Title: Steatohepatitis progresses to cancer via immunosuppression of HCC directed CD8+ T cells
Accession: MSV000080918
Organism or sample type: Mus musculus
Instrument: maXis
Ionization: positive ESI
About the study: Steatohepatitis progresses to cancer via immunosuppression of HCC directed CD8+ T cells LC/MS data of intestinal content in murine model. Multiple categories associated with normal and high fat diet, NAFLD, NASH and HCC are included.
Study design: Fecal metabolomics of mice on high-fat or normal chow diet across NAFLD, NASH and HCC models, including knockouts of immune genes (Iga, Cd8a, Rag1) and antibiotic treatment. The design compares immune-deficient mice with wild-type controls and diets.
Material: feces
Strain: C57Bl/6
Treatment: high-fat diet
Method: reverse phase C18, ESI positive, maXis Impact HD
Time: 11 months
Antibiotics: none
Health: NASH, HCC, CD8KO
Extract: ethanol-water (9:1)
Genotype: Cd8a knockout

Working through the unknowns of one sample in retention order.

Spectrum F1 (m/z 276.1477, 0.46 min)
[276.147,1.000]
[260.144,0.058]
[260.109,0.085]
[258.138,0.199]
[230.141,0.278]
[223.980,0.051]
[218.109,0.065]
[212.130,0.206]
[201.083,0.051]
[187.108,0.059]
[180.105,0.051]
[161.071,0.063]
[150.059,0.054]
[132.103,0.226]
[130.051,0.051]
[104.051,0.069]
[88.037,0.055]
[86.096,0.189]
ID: Ion formula probably C12H22NO6+. A better scan would help confirm this.

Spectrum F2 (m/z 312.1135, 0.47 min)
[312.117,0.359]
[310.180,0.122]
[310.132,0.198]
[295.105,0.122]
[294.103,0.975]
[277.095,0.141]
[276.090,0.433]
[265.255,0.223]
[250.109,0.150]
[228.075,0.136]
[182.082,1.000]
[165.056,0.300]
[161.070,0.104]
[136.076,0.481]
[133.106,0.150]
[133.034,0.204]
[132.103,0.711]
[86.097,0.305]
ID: Ion C11H22NO7S+, likely [M+H]+ of C11H21NO7S; structure open. (p = 0.75).
Peak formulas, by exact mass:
- 86.097: C5H12N+
- 132.103: C6H14NO2+
- 136.076: C8H10NO+
- 165.056: C9H9O3+
- 182.082: C9H12NO3+
- 276.090: C11H18NO5S+
- 294.103: C11H20NO6S+
- 312.117: C11H22NO7S+ precursor

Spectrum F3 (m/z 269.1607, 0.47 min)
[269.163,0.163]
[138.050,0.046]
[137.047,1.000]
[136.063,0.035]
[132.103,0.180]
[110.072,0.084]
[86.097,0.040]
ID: Ion formula probably C12H21N4O3+. A better scan would help confirm this. (p = 0.72).
Structure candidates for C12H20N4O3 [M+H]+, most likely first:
- Histidinyl-Leucine, CC(C)CC(NC(=O)C(N)Cc1c[nH]cn1)C(=O)O 0.14
- Histidinyl-Isoleucine, CCC(C)C(NC(=O)C(N)Cc1c[nH]cn1)C(=O)O 0.08
- CC(C)CC(NC(=O)C(N)Cn1cccn1)C(=O)O (in silico) 0.03
- something else 0.75
Peak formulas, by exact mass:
- 110.072: C5H8N3+
- 132.103: C6H14NO2+
- 137.047: C5H5N4O+
- 269.163: C12H21N4O3+ precursor

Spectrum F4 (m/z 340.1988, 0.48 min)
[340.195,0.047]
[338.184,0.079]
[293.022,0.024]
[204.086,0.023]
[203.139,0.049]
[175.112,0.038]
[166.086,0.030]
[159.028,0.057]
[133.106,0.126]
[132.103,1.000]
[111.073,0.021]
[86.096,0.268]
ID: By mass alone: 86.096 C5H12N+. No confident formula. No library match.

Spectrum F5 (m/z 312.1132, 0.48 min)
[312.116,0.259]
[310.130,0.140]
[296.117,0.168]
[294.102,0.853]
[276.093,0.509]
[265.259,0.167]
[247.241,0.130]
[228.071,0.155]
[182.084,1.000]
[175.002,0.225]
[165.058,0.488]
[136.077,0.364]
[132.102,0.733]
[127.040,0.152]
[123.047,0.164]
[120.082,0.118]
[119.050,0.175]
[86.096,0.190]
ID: Ion C11H22NO7S+, likely [M+H]+ of C11H21NO7S; structure open. (p = 0.75).
Peak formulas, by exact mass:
- 86.096: C5H12N+
- 119.050: C8H7O+
- 120.082: C8H10N+
- 123.047: C4H11O2S+
- 127.040: C6H7O3+
- 132.102: C6H14NO2+
- 136.077: C8H10NO+
- 182.084: C9H12NO3+
- 228.071: C10H14NO3S+
- 276.093: C11H18NO5S+
- 294.102: C11H20NO6S+
- 312.116: C11H22NO7S+ precursor

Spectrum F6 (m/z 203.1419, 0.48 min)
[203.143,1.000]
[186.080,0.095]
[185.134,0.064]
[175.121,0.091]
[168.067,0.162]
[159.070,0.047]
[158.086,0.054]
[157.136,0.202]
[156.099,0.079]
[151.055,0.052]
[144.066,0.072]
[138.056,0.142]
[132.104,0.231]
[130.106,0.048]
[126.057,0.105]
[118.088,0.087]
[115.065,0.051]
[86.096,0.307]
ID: Mass differences fit CH2O2 to 157.136. By mass alone: 157.136 C8H17N2O+, 144.066 C6H10NO3+, 132.104 C6H14NO2+, 118.088 C5H12NO2+. Tentative formulas, best first: C9H19N2O3+, score 0.50. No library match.

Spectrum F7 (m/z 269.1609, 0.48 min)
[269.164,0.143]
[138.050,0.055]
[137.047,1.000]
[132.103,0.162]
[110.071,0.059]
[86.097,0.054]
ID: Ion formula probably C12H21N4O3+. A better scan would help confirm this. (p = 0.72).
Structure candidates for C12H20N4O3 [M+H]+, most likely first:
- Histidinyl-Leucine, CC(C)CC(NC(=O)C(N)Cc1c[nH]cn1)C(=O)O 0.14
- Histidinyl-Isoleucine, CCC(C)C(NC(=O)C(N)Cc1c[nH]cn1)C(=O)O 0.08
- CC(C)CC(NC(=O)C(N)Cn1cccn1)C(=O)O (in silico) 0.03
- something else 0.75
Peak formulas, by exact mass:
- 86.097: C5H12N+
- 110.071: C5H8N3+
- 132.103: C6H14NO2+
- 137.047: C5H5N4O+
- 269.164: C12H21N4O3+ precursor

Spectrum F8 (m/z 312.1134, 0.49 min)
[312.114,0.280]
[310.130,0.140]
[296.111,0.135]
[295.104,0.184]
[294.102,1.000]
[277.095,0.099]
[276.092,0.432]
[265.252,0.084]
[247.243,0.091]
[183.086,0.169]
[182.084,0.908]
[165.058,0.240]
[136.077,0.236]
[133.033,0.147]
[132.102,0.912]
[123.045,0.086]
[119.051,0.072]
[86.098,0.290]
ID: Ion C11H22NO7S+, likely [M+H]+ of C11H21NO7S; structure open. (p = 0.76).
Peak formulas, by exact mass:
- 86.098: C5H12N+
- 119.051: C8H7O+
- 123.045: C7H7O2+
- 132.102: C6H14NO2+
- 133.033: C5H9O2S+
- 136.077: C8H10NO+
- 165.058: C6H13O3S+
- 182.084: C9H12NO3+
- 276.092: C11H18NO5S+
- 294.102: C11H20NO6S+
- 312.114: C11H22NO7S+ precursor

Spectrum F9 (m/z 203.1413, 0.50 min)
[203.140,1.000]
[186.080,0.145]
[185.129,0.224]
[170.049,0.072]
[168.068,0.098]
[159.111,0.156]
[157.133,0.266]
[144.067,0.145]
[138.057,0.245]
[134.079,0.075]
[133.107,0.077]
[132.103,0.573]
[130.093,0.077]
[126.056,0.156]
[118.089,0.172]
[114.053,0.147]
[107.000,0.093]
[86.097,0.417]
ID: Ion C9H19N2O3+, likely [M+H]+ of C9H18N2O3; structure open. (p = 0.81).
Peak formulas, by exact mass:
- 86.097: C5H12N+
- 126.056: C6H8NO2+
- 132.103: C6H14NO2+
- 144.067: C6H10NO3+
- 157.133: C8H17N2O+
- 185.129: C9H17N2O2+
- 203.140: C9H19N2O3+ precursor

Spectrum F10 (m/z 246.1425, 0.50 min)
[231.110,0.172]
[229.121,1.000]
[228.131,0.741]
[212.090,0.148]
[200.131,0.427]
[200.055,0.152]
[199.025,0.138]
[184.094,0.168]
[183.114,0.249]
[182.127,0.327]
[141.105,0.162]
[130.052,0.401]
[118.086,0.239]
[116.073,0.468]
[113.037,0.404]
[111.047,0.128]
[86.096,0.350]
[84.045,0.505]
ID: Mass differences fit H2O to 228.131, CH2O2 + H2O to 182.127. By mass alone: 118.086 C5H12NO2+, 86.096 C5H12N+. No confident formula. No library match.

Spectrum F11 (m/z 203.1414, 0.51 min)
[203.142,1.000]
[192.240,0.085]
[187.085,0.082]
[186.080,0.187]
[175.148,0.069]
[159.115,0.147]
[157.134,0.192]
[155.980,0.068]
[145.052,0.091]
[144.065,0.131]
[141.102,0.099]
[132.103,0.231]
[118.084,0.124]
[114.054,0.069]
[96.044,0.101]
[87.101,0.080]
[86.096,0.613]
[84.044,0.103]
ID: Ion C9H19N2O3+, likely [M+H]+ of C9H18N2O3; structure open. (p = 0.82).
Structure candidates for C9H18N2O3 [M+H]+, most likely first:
- Ala-Ile, CCC(C)C(NC(=O)C(C)N)C(=O)O 0.05
- H-Beta-Ala-Leu-OH, CC(C)CC(NC(=O)CCN)C(=O)O 0.04
- Ala-Leu, CC(C)CC(NC(=O)C(C)N)C(=O)O 0.04
- something else 0.87
Peak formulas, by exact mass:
- 84.044: C4H6NO+
- 86.096: C5H12N+
- 96.044: C5H6NO+
- 114.054: C5H8NO2+
- 132.103: C6H14NO2+
- 141.102: C7H13N2O+
- 157.134: C8H17N2O+
- 159.115: C7H15N2O2+
- 203.142: C9H19N2O3+ precursor

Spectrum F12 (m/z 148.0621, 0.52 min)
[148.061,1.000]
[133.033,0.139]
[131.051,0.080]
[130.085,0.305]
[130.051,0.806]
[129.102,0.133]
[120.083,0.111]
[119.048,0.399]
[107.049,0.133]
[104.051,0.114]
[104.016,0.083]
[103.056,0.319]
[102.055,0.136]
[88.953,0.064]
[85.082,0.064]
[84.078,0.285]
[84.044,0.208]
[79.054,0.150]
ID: Likely glutamic acid, NC(CCC(=O)O)C(=O)O (C5H9NO4, [M+H]+).

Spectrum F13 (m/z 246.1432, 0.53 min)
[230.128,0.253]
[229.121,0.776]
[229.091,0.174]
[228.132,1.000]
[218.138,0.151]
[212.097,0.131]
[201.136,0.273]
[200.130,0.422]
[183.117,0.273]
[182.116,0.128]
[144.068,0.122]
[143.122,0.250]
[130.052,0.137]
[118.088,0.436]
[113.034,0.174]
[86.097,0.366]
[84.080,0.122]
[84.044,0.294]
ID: Mass differences fit H2O to 228.132. By mass alone: 118.088 C5H12NO2+, 113.034 C4H5N2O2+, 86.097 C5H12N+, 84.080 C5H10N+. No confident formula. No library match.

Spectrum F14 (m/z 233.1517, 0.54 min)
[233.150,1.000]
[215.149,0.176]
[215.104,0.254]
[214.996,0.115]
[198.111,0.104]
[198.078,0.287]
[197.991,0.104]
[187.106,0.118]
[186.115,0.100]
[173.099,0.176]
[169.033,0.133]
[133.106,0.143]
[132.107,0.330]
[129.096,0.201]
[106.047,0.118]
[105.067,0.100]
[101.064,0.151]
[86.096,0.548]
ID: Ion formula C10H21N2O4+; adduct and structure open. A better scan would help confirm this.

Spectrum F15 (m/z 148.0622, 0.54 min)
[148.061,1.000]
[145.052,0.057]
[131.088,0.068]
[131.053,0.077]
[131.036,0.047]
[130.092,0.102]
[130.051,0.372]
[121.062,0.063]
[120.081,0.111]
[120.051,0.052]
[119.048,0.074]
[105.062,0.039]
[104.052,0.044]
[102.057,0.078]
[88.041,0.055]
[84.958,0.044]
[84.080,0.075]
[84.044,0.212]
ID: Ion formula C5H10NO4+; adduct and structure open. A better scan would help confirm this.

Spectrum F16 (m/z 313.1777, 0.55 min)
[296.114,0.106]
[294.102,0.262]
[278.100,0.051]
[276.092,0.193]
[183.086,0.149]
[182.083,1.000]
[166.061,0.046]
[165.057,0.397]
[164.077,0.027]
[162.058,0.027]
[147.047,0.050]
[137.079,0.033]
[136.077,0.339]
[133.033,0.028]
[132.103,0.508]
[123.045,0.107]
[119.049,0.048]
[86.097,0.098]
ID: By mass alone: 86.097 C5H12N+. Tentative formulas, best first: C15H25N2O5+, score 0.28. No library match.

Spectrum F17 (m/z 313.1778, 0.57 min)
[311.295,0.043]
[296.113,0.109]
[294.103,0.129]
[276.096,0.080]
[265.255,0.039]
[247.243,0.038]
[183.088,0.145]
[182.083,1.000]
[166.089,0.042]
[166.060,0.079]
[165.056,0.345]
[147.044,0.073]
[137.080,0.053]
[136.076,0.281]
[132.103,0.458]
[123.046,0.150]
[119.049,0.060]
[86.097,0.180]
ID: By mass alone: 86.097 C5H12N+. Tentative formulas, best first: C15H25N2O5+, score 0.30. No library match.

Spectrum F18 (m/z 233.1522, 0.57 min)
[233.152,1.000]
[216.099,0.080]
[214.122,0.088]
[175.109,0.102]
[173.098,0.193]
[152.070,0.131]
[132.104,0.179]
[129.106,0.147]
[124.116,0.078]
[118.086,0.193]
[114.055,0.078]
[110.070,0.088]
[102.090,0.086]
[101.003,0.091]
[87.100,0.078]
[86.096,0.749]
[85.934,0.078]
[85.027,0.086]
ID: Ion formula probably C10H21N2O4+. A better scan would help confirm this.

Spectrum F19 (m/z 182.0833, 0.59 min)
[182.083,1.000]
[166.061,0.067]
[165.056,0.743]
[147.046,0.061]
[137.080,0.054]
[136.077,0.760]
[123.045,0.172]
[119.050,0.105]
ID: Likely Tyrosine, NC(Cc1ccc(O)cc1)C(=O)O (C9H11NO3, [M+H]+). Likely class: Carboxylic acids and derivatives. (p = 0.89).
Structure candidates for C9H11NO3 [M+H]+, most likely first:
- Tyrosine, NC(Cc1ccc(O)cc1)C(=O)O 0.89
- something else 0.11
Peak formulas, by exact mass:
- 119.050: C8H7O+
- 123.045: C7H7O2+
- 136.077: C8H10NO+ tyrosine immonium
- 147.046: C9H7O2+
- 165.056: C9H9O3+
- 182.083: C9H12NO3+ precursor

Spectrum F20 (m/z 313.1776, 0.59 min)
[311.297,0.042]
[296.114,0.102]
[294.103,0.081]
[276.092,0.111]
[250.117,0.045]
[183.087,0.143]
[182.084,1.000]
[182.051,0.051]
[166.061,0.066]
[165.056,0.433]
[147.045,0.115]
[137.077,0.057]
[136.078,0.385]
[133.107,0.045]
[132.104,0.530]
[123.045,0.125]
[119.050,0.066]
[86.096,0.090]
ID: By mass alone: 132.104 C6H14NO2+, 86.096 C5H12N+. Tentative formulas, best first: C15H25N2O5+, score 0.26. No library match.

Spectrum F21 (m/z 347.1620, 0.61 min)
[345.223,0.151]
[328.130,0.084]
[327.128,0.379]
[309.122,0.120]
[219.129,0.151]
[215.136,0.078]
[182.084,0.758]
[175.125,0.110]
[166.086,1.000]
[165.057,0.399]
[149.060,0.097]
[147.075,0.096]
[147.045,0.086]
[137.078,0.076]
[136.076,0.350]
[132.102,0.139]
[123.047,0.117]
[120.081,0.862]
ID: Ion C18H23N2O5+, likely [M+H]+ of C18H22N2O5; structure open. A better scan would help confirm this. (p = 0.82).
Peak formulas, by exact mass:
- 120.081: C8H10N+
- 132.102: C6H14NO2+
- 136.076: C8H10NO+
- 147.045: C9H7O2+
- 149.060: C9H9O2+
- 166.086: C9H12NO2+
- 175.125: C11H15N2+

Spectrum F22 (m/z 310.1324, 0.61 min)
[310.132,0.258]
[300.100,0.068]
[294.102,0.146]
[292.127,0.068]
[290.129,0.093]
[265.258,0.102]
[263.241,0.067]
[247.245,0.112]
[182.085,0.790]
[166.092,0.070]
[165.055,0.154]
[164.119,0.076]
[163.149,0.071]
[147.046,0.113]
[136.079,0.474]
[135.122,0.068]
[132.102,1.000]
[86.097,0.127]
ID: By mass alone: 86.097 C5H12N+. Tentative formulas, best first: C12H24NO6S+, score 0.30. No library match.

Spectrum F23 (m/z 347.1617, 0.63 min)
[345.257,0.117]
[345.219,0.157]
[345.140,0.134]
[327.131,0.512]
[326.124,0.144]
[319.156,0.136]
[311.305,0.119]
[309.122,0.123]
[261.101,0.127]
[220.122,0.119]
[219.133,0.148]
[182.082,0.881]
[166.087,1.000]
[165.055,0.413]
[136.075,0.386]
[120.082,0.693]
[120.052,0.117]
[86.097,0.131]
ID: Ion C18H23N2O5+, likely [M+H]+ of C18H22N2O5; structure open. (p = 0.83).
Peak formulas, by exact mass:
- 86.097: C5H12N+
- 120.082: C8H10N+
- 165.055: C9H9O3+
- 166.087: C9H12NO2+
- 182.082: C9H12NO3+

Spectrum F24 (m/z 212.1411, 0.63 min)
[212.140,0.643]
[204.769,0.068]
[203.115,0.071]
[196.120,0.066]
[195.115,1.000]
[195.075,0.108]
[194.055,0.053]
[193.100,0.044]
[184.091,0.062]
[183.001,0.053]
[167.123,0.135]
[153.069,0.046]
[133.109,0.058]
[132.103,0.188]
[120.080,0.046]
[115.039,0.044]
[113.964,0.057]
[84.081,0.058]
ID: Ion formula C10H18N3O2+; adduct and structure open. A better scan would help confirm this. (p = 0.97).
Structure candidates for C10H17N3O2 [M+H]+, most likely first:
- NCCCC1NC(=O)C2CCCN2C1=O 0.25
- something else 0.75
Peak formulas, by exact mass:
- 84.081: C5H10N+
- 132.103: C6H14NO2+
- 195.115: C10H15N2O2+
- 212.140: C10H18N3O2+ precursor

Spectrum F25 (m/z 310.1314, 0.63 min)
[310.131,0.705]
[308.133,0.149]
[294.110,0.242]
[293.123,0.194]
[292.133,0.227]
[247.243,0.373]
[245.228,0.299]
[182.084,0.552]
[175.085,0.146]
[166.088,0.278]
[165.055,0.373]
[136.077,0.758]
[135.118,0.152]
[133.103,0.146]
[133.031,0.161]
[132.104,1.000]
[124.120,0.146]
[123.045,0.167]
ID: Ion formula probably C15H20NO6+.
